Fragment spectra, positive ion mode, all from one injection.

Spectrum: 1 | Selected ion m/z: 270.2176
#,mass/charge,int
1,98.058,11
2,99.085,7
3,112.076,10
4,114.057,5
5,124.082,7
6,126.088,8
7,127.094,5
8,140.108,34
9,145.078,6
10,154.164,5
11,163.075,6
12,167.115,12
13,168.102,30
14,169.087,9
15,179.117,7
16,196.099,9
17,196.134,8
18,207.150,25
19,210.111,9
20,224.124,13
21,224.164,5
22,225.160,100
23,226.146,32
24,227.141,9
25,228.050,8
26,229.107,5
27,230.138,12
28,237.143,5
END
Ion formula C14H28N3O2+; adduct and structure open. This scan alone may not settle the call. Observed at 654 s.

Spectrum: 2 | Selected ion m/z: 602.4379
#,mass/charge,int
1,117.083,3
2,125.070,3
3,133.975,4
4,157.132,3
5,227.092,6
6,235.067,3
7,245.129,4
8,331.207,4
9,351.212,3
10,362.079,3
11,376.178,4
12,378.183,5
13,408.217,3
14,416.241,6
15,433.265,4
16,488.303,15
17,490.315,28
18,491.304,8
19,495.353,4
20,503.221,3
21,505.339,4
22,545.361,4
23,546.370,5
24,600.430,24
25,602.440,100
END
Ion formula probably C34H61NNaO6+. This scan alone may not settle the call. Observed at 655 s.

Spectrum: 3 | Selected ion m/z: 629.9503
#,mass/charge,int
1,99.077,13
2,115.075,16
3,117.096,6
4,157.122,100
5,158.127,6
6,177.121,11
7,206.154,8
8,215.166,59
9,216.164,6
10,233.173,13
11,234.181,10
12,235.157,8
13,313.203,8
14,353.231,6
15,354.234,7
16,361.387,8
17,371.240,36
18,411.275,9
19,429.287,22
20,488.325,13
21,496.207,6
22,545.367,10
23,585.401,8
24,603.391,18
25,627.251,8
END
Small ions: 157.122 C9H17O2+, 115.075 C6H11O2+. Observed at 657 s.

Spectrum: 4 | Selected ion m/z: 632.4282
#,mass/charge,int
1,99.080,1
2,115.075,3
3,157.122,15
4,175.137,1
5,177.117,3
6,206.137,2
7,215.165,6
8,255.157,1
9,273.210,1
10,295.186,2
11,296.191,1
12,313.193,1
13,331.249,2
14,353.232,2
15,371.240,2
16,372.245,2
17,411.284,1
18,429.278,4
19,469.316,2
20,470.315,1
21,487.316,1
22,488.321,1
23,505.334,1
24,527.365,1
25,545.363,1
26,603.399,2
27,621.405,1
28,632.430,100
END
Small ions: 157.122 C9H17O2+, 115.075 C6H11O2+, 99.080 C6H11O+. Observed at 658 s.

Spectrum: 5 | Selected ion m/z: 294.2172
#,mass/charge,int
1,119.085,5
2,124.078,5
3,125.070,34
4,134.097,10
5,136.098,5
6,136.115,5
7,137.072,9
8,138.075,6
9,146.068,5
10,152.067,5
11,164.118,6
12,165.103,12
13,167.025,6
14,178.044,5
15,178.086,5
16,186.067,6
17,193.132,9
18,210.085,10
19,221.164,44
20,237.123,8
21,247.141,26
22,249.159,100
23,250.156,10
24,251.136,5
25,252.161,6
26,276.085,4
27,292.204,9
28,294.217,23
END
Likely formula C16H27N3O2 ([M+H]+, ion C16H28N3O2+). This scan alone may not settle the call. (p = 0.74). Observed at 665 s.
Peaks:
- 294.217 = C16H28N3O2+ precursor
- 249.159 = C14H21N2O2+ (loss of C2H7N)
- 221.164 = C13H21N2O+ (loss of C3H7NO)
- 193.132 = C11H17N2O+
- 178.086 = C10H12NO2+
- 164.118 = C9H14N3+
- 125.070 = C6H9N2O+
- 119.085 = C9H11+

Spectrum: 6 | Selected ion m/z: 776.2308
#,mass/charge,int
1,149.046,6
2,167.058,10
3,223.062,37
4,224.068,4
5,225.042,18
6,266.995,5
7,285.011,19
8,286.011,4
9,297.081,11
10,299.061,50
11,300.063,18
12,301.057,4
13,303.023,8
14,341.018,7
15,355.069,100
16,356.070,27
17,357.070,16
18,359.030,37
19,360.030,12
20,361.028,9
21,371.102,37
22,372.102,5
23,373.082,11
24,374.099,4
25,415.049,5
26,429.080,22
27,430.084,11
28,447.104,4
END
Reads as siloxane background ion. (p = 0.95). Observed at 665 s.

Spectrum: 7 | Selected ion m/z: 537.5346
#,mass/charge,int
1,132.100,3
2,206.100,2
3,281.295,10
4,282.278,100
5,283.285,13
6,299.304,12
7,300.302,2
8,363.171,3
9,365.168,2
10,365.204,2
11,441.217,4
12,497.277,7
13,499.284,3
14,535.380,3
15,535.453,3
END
[M+H]+ of C34H68N2O2; a weak lead is N-[2-(hexadecanoylamino)ethyl]hexadecanamide, CCCCCCCCCCCCCCCC(=O)NCCNC(=O)CCCCCCCCCCCCCCC or something close to it. This scan alone may not settle the call. (p = 0.67). Observed at 669 s.
Peaks:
- 282.278 = C18H36NO+
- 281.295 = C18H37N2+
Candidates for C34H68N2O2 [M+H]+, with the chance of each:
- N-[2-(hexadecanoylamino)ethyl]hexadecanamide, CCCCCCCCCCCCCCCC(=O)NCCNC(=O)CCCCCCCCCCCCCCC, p=67%
- none of these, p=33%

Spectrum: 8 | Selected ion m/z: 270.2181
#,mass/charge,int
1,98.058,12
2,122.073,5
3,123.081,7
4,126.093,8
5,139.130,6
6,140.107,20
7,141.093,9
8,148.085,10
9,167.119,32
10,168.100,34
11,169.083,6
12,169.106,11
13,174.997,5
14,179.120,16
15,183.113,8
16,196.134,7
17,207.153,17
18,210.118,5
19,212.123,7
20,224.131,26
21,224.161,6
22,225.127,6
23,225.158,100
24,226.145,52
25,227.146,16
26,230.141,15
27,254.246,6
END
Ion formula probably C14H28N3O2+. This scan alone may not settle the call. Observed at 685 s.

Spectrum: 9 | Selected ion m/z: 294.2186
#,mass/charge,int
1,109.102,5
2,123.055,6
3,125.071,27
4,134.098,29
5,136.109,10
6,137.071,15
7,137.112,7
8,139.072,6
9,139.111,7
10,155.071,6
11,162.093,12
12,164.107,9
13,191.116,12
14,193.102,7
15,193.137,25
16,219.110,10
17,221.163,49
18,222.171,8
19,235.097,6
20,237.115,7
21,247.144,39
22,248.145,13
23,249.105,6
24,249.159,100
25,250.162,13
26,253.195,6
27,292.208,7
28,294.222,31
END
Small ions: 164.107 C10H14NO+, 139.111 C9H15O+, 137.071 C7H9N2O+, 123.055 C6H7N2O+. Observed at 698 s.

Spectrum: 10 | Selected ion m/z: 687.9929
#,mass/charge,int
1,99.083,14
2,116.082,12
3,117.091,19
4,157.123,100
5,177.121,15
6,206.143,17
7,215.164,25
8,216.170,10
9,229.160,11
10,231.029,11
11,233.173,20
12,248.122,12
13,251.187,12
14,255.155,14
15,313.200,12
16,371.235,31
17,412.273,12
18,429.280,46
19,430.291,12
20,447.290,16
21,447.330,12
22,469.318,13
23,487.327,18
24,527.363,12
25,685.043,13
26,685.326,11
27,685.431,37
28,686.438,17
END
Small ions: 117.091 C6H13O2+, 116.082 C4H10N3O+. Observed at 698 s.

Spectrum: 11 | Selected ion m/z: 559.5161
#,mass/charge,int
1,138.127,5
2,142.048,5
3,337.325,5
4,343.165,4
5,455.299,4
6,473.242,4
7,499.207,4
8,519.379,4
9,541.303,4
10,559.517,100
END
Ion formula C34H68N2NaO2+; adduct and structure open. Another ion of the same compound would help confirm this. Observed at 698 s.

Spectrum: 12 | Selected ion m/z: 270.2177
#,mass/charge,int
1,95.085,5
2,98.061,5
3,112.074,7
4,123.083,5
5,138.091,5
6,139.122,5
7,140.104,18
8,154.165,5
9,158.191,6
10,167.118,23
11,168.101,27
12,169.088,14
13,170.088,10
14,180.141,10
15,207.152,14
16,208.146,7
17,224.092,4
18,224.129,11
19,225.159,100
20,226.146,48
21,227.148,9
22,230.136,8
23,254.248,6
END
Ion formula C14H28N3O2+; adduct and structure open. This scan alone may not settle the call. (p = 0.91). Observed at 716 s.
Peaks:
- 225.159 = C12H21N2O2+ (loss of C2H7N)
- 168.101 = C9H14NO2+
- 167.118 = C9H15N2O+
- 139.122 = C8H15N2+
- 138.091 = C8H12NO+
- 95.085 = C7H11+

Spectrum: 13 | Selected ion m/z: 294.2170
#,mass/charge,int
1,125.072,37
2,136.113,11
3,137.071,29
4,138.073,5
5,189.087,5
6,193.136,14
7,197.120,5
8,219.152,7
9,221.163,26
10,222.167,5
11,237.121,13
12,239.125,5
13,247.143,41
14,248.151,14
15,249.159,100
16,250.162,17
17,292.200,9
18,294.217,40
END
Mass differences fit C2H7N to 249.159. Small ions: 137.071 C7H9N2O+. Observed at 730 s.

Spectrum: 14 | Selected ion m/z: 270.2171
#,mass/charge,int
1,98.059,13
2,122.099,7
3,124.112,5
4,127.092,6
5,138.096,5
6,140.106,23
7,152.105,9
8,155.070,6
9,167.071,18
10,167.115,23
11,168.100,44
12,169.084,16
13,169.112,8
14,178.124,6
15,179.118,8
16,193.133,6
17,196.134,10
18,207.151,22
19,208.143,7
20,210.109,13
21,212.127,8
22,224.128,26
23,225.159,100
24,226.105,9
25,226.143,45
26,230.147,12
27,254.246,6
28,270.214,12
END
Ion formula probably C14H28N3O2+. This scan alone may not settle the call. Much of the strong signal is not assigned to this ion. Observed at 749 s.

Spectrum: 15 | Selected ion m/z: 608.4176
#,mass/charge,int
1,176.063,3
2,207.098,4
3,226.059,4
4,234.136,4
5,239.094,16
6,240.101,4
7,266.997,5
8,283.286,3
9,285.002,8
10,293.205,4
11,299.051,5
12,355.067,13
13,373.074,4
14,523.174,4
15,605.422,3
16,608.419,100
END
Reads as siloxane background ion. This scan alone may not settle the call. (p = 0.93). Observed at 755 s.

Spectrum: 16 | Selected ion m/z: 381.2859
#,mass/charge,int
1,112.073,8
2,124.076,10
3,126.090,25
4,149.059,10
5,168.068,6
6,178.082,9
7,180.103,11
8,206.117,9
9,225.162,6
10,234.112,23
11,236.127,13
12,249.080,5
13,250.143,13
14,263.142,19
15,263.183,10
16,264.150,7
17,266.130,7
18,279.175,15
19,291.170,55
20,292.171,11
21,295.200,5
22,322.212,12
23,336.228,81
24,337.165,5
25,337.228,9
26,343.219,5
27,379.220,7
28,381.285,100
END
Likely formula C20H36N4O3 ([M+H]+, ion C20H37N4O3+). (p = 0.82). Observed at 757 s.
Peaks:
- 381.285 = C20H37N4O3+ precursor
- 336.228 = C18H30N3O3+ (loss of C2H7N)
- 322.212 = C17H28N3O3+ (loss of C3H9N)
- 250.143 = C14H20NO3+
- 236.127 = C13H18NO3+
- 225.162 = C17H21+
- 206.117 = C12H16NO2+
- 149.059 = C9H9O2+
- 124.076 = C7H10NO+
Candidates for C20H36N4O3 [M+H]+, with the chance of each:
- CCCCN1C(=O)C(CC(=O)NCCCN(C)C)CC(C(=O)N(C)C)=C1C, p=11%
- none of these, p=89%

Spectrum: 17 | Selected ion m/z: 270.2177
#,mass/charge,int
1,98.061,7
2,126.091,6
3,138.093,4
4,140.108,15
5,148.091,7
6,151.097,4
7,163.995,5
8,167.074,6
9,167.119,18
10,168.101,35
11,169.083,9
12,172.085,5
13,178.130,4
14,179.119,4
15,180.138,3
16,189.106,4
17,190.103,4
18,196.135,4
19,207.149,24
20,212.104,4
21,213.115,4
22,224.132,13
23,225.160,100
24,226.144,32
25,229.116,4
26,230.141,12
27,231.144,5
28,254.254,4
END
Likely formula C14H27N3O2 ([M+H]+, ion C14H28N3O2+). This scan alone may not settle the call. (p = 0.85). Observed at 780 s.
Peaks:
- 225.160 = C12H21N2O2+ (loss of C2H7N)
- 207.149 = C12H19N2O+ (loss of C2H9NO)
- 168.101 = C9H14NO2+
- 126.091 = C7H12NO+

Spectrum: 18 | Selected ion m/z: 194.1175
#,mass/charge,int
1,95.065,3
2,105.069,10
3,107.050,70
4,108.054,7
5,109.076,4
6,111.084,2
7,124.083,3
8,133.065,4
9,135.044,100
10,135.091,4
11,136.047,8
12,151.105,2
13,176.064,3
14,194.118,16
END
Ion formula C11H16NO2+; adduct and structure open. This scan alone may not settle the call. (p = 0.98). Observed at 784 s.
Peaks:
- 194.118 = C11H16NO2+ precursor
- 135.044 = C8H7O2+ (loss of C3H9N)
- 107.050 = C7H7O+ (loss of C4H9NO)
- 105.069 = C8H9+ (loss of C3H7NO2)
Candidates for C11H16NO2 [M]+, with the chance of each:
- (4-carboxyphenyl)methyl-trimethylazanium, C[N+](C)(C)Cc1ccc(C(=O)O)cc1, p=24%
- none of these, p=76%

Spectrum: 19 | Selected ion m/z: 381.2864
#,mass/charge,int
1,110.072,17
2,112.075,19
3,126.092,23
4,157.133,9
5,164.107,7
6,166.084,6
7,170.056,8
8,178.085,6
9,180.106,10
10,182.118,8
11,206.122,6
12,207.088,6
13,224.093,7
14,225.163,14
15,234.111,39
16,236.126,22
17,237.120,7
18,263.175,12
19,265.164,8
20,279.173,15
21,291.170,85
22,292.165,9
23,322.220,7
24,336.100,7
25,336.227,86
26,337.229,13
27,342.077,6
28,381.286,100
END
Likely formula C20H36N4O3 ([M+H]+, ion C20H37N4O3+). (p = 0.80). Observed at 787 s.
Peaks:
- 381.286 = C20H37N4O3+ precursor
- 336.227 = C18H30N3O3+ (loss of C2H7N)
- 263.175 = C15H23N2O2+
- 236.126 = C11H16N4O2+•
- 225.163 = C17H21+
- 207.088 = C9H11N4O2+
- 182.118 = C10H16NO2+
- 178.085 = C10H12NO2+
- 170.056 = C6H8N3O3+
- 164.107 = C10H14NO+
- 157.133 = C8H17N2O+
- 126.092 = C7H12NO+
- 112.075 = C6H10NO+
- 110.072 = C5H8N3+
Candidates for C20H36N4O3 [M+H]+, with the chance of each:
- CCCCN1C(=O)C(CC(=O)NCCCN(C)C)CC(C(=O)N(C)C)=C1C, p=11%
- none of these, p=89%

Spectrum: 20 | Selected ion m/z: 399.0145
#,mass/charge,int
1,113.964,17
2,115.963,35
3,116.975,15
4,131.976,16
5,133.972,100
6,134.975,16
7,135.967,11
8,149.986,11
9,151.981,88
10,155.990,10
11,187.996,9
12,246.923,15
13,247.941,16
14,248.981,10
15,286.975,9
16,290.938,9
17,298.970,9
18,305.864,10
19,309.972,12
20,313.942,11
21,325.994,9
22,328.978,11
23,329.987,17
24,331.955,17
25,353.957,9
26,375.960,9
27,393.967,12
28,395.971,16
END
Reads as inorganic or metal-containing ion. (p = 0.65). Observed at 807 s.

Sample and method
Species: Staphylococcus aureus
Acquired on: maXis
Extract: methanol-water (4:1)
Setting: anaerobic
Medium: BHI with XAD16
Material: culture XAD16 extract
Strain: JE2
Treatment: monoculture
Method: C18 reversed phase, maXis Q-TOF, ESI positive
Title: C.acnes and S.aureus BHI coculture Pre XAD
